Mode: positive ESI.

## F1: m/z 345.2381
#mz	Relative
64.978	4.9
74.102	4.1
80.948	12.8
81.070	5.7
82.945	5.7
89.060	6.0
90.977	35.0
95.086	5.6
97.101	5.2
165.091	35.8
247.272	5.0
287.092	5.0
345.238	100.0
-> By mass alone: 97.101 C7H13+, 95.086 C7H11+, 89.060 C4H9O2+, 81.070 C6H9+. No confident formula. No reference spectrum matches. Observed at 6.0 min.

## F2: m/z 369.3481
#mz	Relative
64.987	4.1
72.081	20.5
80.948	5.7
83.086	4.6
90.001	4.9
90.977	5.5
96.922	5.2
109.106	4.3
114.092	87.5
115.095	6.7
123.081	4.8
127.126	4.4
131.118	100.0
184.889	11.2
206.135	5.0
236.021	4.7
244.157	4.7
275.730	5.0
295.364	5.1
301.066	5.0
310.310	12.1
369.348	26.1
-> Formula candidates: C22H45N2O2+ (49% of fragment height). The first would be C22H44N2O2 as [M+H]+. Assuming C22H45N2O2+: main product ions: 310.310 C20H40NO+, 131.118 C6H15N2O+, 123.081 C8H11O+, 114.092 C6H12NO+, 83.086 C6H11+, 72.081 C4H10N+. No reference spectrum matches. Observed at 6.1 min.

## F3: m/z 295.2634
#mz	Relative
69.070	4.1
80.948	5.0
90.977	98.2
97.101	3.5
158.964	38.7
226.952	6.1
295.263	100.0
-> Composition C19H35O2+; not identified further. This scan alone may not settle the call. Much of the strong signal is not assigned to this ion. Observed at 6.6 min.

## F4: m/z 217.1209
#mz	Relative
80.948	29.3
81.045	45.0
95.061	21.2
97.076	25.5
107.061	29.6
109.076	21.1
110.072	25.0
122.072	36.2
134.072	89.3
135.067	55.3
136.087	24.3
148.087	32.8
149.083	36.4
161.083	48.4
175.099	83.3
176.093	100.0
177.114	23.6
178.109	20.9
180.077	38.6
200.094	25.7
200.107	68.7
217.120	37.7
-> Mass differences fit NH3 to 200.094. By mass alone: 161.083 C8H9N4+, 149.083 C7H9N4+, 148.087 C8H10N3+, 136.087 C7H10N3+, 135.067 C6H7N4+, 134.072 C7H8N3+, 122.072 C6H8N3+, 110.072 C5H8N3+, 109.076 C6H9N2+, 97.076 C5H9N2+, 95.061 C5H7N2+, 81.045 C4H5N2+. No confident formula. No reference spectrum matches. Observed at 7.6 min.

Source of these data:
Organism: Homo sapiens
Instrument: Q Exactive
Study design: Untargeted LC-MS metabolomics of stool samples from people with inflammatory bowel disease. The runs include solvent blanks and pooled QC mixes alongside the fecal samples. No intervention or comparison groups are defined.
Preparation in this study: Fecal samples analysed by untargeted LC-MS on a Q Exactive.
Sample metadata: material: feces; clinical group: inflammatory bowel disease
Project: IBD Stool Samples Metabolomics
MassIVE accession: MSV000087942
